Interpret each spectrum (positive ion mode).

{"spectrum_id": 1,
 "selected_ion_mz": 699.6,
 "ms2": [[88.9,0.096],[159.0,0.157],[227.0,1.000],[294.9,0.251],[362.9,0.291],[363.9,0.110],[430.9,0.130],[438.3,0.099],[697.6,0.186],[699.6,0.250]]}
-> Likely inorganic or metal-containing ion. It comes off at 11.3 min.

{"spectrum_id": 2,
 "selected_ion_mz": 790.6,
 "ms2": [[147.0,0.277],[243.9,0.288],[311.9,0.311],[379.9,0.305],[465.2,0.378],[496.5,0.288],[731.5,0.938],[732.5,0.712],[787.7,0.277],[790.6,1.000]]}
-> Ion formula probably C44H82NNaO7P+. This ion alone may not settle the call. It comes off at 12.1 min.

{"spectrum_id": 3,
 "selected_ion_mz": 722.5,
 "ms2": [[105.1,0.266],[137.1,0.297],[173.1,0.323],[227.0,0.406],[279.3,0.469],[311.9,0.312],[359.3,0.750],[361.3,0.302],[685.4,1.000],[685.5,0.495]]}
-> Ion formula probably C41H73NO7P+. Likely class: Glycerophospholipids. It comes off at 12.2 min.

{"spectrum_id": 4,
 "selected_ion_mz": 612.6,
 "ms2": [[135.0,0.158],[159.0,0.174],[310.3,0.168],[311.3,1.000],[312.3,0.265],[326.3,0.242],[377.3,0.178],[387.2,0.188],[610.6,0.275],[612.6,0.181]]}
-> Ion formula probably C38H78NO4+. It comes off at 12.7 min.

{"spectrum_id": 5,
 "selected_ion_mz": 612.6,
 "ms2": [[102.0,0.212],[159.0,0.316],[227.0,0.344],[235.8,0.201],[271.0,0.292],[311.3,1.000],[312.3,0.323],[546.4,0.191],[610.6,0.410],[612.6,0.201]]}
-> Ion formula probably C38H78NO4+. It comes off at 12.8 min.

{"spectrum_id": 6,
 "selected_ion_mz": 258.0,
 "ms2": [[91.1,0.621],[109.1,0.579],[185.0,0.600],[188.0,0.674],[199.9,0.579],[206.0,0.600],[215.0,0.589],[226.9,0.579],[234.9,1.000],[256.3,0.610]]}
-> Likely inorganic or metal-containing ion. It comes off at 13.5 min.

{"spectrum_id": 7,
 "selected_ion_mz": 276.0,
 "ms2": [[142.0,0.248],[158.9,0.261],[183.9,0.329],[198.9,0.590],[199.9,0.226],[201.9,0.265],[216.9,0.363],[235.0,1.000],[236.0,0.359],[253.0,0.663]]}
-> Likely inorganic or metal-containing ion. It comes off at 13.6 min.

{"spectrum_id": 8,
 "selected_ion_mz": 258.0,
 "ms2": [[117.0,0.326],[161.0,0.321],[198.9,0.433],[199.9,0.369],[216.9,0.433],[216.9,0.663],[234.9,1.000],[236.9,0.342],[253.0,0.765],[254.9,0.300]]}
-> Likely inorganic or metal-containing ion. It comes off at 13.6 min.

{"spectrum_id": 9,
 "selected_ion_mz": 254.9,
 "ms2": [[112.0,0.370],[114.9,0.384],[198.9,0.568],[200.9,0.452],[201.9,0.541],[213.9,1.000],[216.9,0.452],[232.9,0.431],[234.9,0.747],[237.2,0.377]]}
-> Likely inorganic or metal-containing ion. It comes off at 13.7 min.

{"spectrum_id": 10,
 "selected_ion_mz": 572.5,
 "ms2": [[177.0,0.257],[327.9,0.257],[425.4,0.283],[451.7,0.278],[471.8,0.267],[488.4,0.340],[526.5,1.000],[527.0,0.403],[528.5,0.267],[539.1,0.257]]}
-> Likely inorganic or metal-containing ion. It comes off at 13.8 min.

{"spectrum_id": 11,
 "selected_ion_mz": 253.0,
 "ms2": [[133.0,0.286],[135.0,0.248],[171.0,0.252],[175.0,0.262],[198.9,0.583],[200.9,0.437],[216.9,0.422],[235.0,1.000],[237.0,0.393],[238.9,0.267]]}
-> Likely inorganic or metal-containing ion. It comes off at 13.9 min.

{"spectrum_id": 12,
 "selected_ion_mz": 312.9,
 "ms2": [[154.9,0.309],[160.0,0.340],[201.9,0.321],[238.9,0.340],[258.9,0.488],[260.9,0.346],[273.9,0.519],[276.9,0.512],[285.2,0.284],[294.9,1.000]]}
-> Likely inorganic or metal-containing ion. It comes off at 13.9 min.

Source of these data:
Organism listed for the study: Bryozoan and Tunicates
Mass spectrometer: maXis
Preparation in this study: Invertebrate extracts analysed by UPLC-MS/MS on a maXis instrument.
Study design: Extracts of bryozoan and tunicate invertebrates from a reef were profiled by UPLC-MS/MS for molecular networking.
Run details: method: UPLC-MS/MS, maXis; material: invertebrate extract (bryozoan or tunicate)
Project: Moorea Reef Invertebrate Interactions UPLC MS/MS
Keywords: SILAC, Yeast
